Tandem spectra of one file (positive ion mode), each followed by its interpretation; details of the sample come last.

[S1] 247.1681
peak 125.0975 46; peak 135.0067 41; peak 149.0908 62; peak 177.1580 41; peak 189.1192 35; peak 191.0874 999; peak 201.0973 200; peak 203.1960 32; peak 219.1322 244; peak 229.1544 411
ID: Composition C16H23O2+; not identified further. A better scan would help confirm this. Much of the strong signal is not assigned to this ion. Retention 8.7 min.

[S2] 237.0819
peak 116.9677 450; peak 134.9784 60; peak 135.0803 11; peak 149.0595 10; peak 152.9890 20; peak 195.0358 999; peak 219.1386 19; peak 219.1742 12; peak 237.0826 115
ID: Probably not a sample metabolite as such: calcium adduct ion, CaC8H21O3S+. Retention 8.7 min.

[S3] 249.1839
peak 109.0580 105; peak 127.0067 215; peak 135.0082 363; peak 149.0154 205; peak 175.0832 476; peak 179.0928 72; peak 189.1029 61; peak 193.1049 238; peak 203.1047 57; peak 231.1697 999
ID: Composition C16H25O2+; not identified further. A better scan would help confirm this. Much of the strong signal is not assigned to this ion. Retention 8.8 min.

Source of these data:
Source: Homo sapiens
Acquired on: LTQ Orbitrap Velos
Time: 0 hours
Material: Calu-3 2B4 cells
Treatment: MERS-CoV delta35 mutant infection
Method: lipidomics, positive mode
Dataset: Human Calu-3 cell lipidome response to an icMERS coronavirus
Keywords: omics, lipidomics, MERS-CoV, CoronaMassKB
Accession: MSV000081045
